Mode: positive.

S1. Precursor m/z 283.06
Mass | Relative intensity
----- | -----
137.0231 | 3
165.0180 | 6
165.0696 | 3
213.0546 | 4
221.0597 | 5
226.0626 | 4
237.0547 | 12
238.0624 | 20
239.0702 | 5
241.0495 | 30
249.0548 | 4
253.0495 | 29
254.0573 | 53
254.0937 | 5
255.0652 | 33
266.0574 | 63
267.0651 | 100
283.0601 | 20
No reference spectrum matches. No confident formula.

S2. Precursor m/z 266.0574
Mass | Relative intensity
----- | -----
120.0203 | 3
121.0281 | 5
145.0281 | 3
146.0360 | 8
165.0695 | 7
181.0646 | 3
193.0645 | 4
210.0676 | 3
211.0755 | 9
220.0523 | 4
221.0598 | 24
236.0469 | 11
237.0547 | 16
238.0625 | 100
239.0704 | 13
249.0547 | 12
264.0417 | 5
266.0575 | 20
Likely metal adduct ion.

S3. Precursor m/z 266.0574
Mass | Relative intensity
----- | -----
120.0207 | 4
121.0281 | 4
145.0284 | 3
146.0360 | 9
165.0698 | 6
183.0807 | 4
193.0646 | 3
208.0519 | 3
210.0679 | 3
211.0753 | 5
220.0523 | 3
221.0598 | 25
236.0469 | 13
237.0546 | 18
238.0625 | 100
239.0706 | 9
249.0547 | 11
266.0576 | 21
Likely metal adduct ion.

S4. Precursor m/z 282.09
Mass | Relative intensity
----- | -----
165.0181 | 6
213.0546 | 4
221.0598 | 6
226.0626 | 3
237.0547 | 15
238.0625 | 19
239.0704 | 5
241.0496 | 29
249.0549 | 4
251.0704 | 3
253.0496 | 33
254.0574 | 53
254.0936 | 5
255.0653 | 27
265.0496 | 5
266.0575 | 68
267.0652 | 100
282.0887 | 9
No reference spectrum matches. No confident formula.

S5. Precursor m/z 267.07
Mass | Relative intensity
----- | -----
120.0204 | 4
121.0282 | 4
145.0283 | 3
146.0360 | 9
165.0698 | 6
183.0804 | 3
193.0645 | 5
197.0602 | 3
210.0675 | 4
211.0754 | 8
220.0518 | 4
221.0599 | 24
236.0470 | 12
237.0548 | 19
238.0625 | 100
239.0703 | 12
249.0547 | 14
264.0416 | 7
Likely metal adduct ion.

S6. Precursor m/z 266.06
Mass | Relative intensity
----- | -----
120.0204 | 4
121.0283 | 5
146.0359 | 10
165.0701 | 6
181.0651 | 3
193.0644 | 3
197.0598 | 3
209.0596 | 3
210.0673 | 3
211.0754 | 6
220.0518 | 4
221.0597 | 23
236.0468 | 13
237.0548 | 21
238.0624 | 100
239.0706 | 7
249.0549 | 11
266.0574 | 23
Likely metal adduct ion.

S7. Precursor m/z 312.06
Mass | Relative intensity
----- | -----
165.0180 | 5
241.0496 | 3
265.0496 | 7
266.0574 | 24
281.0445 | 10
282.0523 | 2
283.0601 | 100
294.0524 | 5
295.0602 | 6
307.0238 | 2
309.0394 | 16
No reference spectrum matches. No confident formula.

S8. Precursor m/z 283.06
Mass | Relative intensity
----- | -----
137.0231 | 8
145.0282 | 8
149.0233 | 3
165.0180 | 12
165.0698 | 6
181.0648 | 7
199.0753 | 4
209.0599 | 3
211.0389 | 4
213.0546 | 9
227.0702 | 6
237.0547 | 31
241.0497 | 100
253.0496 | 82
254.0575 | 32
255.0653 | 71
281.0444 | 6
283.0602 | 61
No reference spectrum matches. No confident formula.

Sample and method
Acquired on: LTQ Orbitrap
Material: polyphenol standard compound
Run type: standard
Extract: 75% methanol with 0.1% formic acid
Title: MSn study of polyphenol standards
Repository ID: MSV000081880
